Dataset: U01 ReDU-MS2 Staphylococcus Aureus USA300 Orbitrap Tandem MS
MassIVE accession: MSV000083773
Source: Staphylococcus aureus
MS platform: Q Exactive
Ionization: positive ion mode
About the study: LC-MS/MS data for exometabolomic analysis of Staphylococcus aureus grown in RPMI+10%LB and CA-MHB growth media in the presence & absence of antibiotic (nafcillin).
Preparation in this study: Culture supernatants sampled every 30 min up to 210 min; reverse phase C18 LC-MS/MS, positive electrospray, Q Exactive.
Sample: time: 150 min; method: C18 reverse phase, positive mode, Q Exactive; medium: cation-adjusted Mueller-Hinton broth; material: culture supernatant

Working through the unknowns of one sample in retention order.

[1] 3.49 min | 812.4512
796.7630 : 8; 646.7640 : 7; 583.1302 : 8; 547.7708 : 7
384.7199 : 7; 363.4129 : 7; 350.9328 : 9; 329.8525 : 7
318.1653 : 10; 312.1908 : 72 (C11H22N9O2+); 294.1812 : 27 (C15H24N3O3+); 285.1553 : 42
243.1339 : 8 (C11H19N2O4+); 226.1176 : 7; 217.1183 : 72 (C9H17N2O4+); 215.1393 : 7 (C10H19N2O3+)
211.1449 : 54 (C11H19N2O2+); 186.0879 : 37 (C7H12N3O3+); 183.1495 : 63 (C10H19N2O+); 158.0924 : 35 (C6H12N3O2+)
86.0965 : 32 (C5H12N+); 72.0810 : 72 (C4H10N+); 70.0654 : 100 (C4H8N+); 54.0210 : 6
Ion formula probably C36H62N9O12+. (p = 0.74)

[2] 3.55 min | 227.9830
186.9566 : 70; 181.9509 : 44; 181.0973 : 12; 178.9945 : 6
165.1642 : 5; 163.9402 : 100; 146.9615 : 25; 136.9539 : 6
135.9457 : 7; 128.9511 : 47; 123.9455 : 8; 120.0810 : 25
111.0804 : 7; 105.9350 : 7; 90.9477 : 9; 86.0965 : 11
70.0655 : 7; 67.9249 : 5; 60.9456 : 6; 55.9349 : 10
Reads as inorganic or metal-containing ion. (p = 0.80)

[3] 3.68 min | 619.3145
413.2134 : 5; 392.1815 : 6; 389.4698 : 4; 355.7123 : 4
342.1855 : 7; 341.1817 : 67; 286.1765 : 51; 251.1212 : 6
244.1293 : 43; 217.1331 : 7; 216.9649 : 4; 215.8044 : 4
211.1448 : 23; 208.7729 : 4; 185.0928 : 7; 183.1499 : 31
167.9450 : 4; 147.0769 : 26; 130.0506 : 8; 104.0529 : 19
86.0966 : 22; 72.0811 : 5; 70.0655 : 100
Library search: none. No formula scored well. By mass alone: 147.0769 C5H11N2O3+, 130.0506 C5H8NO3+, 86.0966 C5H12N+, 72.0811 C4H10N+, 70.0655 C4H8N+.

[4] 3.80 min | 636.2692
620.2476 : 4; 502.3613 : 3; 360.1916 : 13; 336.3212 : 3
315.1740 : 12; 314.1707 : 21; 277.0858 : 18; 263.1389 : 5 (C14H19N2O3+)
259.0744 : 7; 245.1283 : 31 (C14H17N2O2+); 229.1552 : 7 (C11H21N2O3+); 218.1367 : 5
217.1338 : 67 (C13H17N2O+); 217.1185 : 16 (C9H17N2O4+); 196.0608 : 24 (C9H10NO4+); 195.0776 : 5 (C9H11N2O3+)
185.0925 : 4; 167.0818 : 6 (C8H11N2O2+); 125.8952 : 3; 120.0810 : 4
116.0710 : 7 (C5H10NO2+); 102.0552 : 4; 86.0965 : 18 (C5H12N+); 72.0811 : 4
71.0687 : 3; 70.0654 : 100 (C4H8N+); 56.0500 : 4
C29H42N5O9S+; most likely C29H41N5O9S as [M+H]+. No structure assigned. Likely class: Polypeptides. (p = 0.85).
Chance of each structure for C29H41N5O9S [M+H]+: 15% CS(=O)CCC(NC(=O)C(N)CCC(=O)O)C(=O)N1CCCC1C(=O)NC(Cc1ccccc1)C(=O)N1CCCC1C(=O)O (in silico) | 85% none of these

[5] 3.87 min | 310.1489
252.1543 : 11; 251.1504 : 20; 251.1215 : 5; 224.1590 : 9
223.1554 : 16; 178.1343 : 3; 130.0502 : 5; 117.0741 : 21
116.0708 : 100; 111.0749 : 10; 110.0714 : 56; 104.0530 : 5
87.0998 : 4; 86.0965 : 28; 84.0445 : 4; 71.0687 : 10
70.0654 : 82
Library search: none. No formula scored well. By mass alone: 130.0502 C5H8NO3+, 116.0708 C5H10NO2+, 110.0714 C5H8N3+, 86.0965 C5H12N+, 70.0654 C4H8N+.

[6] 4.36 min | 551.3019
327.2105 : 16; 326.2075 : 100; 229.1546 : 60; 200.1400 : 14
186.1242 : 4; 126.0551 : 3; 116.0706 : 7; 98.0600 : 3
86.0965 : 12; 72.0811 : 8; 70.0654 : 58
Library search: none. No formula scored well. By mass alone: 116.0706 C5H10NO2+, 86.0965 C5H12N+, 72.0811 C4H10N+, 70.0654 C4H8N+.

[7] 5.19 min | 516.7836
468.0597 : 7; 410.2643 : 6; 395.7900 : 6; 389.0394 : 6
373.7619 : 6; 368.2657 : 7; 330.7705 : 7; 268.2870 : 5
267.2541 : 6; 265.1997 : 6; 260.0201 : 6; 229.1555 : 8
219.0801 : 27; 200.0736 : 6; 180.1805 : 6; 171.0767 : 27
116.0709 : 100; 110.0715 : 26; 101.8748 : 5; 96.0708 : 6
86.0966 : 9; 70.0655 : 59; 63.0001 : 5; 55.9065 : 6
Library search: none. No formula scored well. By mass alone: 171.0767 C7H11N2O3+, 116.0709 C5H10NO2+, 110.0715 C5H8N3+, 86.0966 C5H12N+, 70.0655 C4H8N+.

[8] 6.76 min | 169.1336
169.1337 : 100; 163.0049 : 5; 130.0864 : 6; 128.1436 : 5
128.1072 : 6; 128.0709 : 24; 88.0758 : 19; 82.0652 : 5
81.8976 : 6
C9H17N2O+; most likely C9H16N2O as [M+H]+. No structure assigned.

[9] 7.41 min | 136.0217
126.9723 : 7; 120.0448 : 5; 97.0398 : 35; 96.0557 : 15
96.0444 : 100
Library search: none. No formula scored well.

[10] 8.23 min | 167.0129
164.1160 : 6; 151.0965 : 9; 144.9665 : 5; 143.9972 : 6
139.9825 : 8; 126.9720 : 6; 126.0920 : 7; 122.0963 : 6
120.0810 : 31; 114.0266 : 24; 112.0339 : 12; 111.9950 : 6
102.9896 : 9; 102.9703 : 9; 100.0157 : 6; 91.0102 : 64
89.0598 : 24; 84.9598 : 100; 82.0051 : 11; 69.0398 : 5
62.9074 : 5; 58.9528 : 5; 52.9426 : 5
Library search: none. No formula scored well.
